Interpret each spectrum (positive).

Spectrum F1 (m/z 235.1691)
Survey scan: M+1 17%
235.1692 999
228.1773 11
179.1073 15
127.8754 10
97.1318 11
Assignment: Best ion formula, uncertain: C15H23O2+. Retention time: 10.3 min. Collision energy 23.

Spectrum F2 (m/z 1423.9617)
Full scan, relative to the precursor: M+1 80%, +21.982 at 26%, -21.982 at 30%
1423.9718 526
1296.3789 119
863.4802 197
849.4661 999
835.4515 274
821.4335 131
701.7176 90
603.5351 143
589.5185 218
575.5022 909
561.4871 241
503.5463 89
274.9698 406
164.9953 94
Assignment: Best ion formula, uncertain: C77H142NaO17P2+. Another ion of the same compound would help confirm this. Some main peaks are unassigned, so the spectrum may be mixed. Retention time: 10.3 min. Collision energy 23.

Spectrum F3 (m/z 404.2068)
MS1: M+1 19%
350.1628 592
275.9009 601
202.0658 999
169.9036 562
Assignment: Best ion formula, uncertain: C22H30NO6+. Retention time: 10.3 min. Collision energy 23.

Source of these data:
Organism: Homo sapiens
MS platform: Thermo Orbitrap Exploris 240
Study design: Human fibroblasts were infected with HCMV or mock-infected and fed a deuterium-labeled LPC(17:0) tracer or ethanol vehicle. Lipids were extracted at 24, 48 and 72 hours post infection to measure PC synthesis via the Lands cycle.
Strain: HFF-hTERT fibroblasts
Material: cultured fibroblast cells
Treatment: mock infection
Time: 48 hours post infection
Sample: infection status: Uninfected
Dataset: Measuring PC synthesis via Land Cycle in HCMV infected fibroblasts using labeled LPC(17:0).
